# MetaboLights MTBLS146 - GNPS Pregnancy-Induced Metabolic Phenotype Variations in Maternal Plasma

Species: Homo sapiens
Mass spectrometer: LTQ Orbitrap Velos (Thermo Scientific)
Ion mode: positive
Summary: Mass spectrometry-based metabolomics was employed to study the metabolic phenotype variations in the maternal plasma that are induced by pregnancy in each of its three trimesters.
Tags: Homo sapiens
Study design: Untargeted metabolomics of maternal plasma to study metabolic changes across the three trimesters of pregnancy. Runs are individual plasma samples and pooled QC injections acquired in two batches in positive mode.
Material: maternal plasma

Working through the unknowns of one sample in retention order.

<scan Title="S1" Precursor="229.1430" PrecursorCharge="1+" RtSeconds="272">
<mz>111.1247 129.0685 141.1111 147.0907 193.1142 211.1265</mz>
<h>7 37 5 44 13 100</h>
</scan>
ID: Tentative composition C12H21O4+. This scan alone may not settle the call. Much of the strong signal is not assigned to this ion.

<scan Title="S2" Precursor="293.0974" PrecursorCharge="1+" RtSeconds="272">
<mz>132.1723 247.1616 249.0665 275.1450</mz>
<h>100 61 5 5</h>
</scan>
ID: Tentative composition C10H17N2O8+. Another ion of the same compound would help confirm this. Much of the strong signal is not assigned to this ion.

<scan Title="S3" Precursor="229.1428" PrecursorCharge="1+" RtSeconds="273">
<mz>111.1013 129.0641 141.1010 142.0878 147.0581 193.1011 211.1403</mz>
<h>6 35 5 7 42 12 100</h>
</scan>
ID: Tentative composition C12H21O4+. This scan alone may not settle the call. Much of the strong signal is not assigned to this ion.

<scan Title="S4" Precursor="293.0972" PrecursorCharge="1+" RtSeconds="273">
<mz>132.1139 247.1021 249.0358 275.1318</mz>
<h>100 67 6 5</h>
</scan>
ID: [M+H]+ of C10H16N2O8; best candidate, uncertain: EDTA, O=C(O)CN(CCN(CC(=O)O)CC(=O)O)CC(=O)O. Another ion of the same compound would help confirm this.
Peak formulas, by exact mass: 249.0358 C7H9N2O8+ loss of C3H8

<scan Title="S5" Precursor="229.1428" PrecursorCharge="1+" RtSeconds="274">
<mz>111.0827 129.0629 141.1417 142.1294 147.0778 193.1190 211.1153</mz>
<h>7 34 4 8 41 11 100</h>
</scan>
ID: Tentative composition C12H21O4+. This scan alone may not settle the call. Much of the strong signal is not assigned to this ion.

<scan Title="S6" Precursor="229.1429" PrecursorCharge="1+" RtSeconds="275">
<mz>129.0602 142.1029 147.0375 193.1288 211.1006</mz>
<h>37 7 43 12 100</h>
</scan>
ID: Tentative composition C12H21O4+. This scan alone may not settle the call. Much of the strong signal is not assigned to this ion.

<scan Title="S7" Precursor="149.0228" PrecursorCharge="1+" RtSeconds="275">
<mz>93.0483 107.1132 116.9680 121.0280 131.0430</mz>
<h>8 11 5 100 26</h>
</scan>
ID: Tentative composition C8H5O3+. This scan alone may not settle the call.
Peak formulas, by exact mass: 121.0280 C7H5O2+ loss of CO

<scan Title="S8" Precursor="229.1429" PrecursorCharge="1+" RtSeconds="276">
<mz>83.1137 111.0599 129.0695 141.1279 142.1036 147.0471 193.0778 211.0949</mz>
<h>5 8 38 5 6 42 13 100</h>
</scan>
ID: Tentative composition C12H21O4+. This scan alone may not settle the call. Much of the strong signal is not assigned to this ion.

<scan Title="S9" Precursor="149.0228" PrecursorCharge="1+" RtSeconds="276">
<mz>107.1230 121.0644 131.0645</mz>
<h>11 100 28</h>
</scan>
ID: Tentative composition C8H5O3+. This scan alone may not settle the call. Much of the strong signal is not assigned to this ion.

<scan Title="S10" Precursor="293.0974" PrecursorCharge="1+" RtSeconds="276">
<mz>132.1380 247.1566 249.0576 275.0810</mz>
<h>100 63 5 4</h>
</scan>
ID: Tentative composition C10H17N2O8+. Another ion of the same compound would help confirm this. Much of the strong signal is not assigned to this ion.

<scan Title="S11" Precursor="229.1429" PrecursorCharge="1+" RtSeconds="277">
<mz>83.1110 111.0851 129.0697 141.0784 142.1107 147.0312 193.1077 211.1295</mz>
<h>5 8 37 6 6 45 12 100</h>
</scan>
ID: Tentative composition C12H21O4+. This scan alone may not settle the call.

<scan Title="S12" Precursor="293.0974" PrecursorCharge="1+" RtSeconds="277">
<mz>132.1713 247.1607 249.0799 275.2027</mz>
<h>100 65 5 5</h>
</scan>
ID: Tentative composition C10H17N2O8+. Another ion of the same compound would help confirm this. Much of the strong signal is not assigned to this ion.

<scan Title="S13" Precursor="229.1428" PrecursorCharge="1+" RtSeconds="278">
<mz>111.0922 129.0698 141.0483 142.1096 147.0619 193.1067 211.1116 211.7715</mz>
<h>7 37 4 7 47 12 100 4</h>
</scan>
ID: Composition C12H21O4+; not identified further. This scan alone may not settle the call. Much of the strong signal is not assigned to this ion.

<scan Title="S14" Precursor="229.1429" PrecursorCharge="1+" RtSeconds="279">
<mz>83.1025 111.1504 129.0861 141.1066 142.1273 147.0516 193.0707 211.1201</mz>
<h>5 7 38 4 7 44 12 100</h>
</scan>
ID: Tentative composition C12H21O4+. This scan alone may not settle the call. Much of the strong signal is not assigned to this ion.

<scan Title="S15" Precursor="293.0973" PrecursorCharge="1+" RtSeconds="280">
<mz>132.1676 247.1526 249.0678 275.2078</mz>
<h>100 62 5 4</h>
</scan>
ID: Tentative composition C10H17N2O8+. Another ion of the same compound would help confirm this. Much of the strong signal is not assigned to this ion.

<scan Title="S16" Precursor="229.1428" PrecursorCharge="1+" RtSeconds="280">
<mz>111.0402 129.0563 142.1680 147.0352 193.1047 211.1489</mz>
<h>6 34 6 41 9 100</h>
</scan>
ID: Tentative composition C12H21O4+. This scan alone may not settle the call. Much of the strong signal is not assigned to this ion.

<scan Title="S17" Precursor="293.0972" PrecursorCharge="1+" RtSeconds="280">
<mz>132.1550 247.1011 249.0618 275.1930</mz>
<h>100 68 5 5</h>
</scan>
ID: Tentative composition C10H17N2O8+. Another ion of the same compound would help confirm this. Much of the strong signal is not assigned to this ion.

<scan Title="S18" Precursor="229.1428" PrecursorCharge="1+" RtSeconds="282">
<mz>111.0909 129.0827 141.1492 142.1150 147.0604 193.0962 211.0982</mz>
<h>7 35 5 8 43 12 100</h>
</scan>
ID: Tentative composition C12H21O4+. This scan alone may not settle the call. Much of the strong signal is not assigned to this ion.

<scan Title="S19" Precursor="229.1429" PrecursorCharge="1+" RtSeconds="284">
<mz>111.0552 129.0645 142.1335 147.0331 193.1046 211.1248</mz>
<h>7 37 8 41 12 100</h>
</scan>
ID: Tentative composition C12H21O4+. This scan alone may not settle the call. Much of the strong signal is not assigned to this ion.

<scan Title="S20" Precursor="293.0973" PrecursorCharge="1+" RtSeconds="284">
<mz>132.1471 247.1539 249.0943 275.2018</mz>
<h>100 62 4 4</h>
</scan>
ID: Tentative composition C10H17N2O8+. Another ion of the same compound would help confirm this. Much of the strong signal is not assigned to this ion.

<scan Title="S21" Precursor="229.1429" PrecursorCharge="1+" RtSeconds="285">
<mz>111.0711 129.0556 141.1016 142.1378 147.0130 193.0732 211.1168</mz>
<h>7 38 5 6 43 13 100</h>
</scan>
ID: Tentative composition C12H21O4+. This scan alone may not settle the call. Much of the strong signal is not assigned to this ion.

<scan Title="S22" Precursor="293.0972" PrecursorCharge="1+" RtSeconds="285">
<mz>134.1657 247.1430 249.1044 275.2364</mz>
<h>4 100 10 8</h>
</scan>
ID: Tentative composition C10H17N2O8+. Another ion of the same compound would help confirm this. Much of the strong signal is not assigned to this ion.

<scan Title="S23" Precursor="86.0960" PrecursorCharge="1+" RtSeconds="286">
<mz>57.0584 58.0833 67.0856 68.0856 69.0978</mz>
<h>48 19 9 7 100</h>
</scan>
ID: Tentative composition C5H12N+. This scan alone may not settle the call. Much of the strong signal is not assigned to this ion.

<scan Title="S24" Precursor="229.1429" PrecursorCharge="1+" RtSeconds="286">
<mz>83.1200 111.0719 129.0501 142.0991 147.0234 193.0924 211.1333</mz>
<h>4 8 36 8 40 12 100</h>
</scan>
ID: Ion C12H21O4+, likely [M+H]+ of C12H20O4; structure open. This scan alone may not settle the call.
Peak formulas, by exact mass: 211.1333 C12H19O3+ loss of H2O

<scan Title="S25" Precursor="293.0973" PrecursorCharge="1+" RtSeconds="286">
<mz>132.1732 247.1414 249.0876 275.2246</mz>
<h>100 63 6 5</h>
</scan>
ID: Tentative composition C10H17N2O8+. Another ion of the same compound would help confirm this. Much of the strong signal is not assigned to this ion.

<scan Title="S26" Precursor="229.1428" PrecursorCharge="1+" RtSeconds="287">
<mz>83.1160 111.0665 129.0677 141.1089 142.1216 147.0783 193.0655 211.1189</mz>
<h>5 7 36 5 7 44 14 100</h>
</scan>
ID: Tentative composition C12H21O4+. This scan alone may not settle the call. Much of the strong signal is not assigned to this ion.

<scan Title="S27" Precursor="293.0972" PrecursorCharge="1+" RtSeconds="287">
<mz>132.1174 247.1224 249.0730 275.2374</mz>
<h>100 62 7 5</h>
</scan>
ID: Tentative composition C10H17N2O8+. Another ion of the same compound would help confirm this. Much of the strong signal is not assigned to this ion.

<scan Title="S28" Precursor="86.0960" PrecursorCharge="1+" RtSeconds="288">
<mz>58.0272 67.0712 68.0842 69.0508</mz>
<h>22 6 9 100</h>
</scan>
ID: Tentative composition C5H12N+. This scan alone may not settle the call. Much of the strong signal is not assigned to this ion.

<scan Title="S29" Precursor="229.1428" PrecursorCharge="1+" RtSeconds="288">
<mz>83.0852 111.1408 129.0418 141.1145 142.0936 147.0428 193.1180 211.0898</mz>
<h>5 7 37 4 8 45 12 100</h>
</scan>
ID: Tentative composition C12H21O4+. This scan alone may not settle the call. Much of the strong signal is not assigned to this ion.
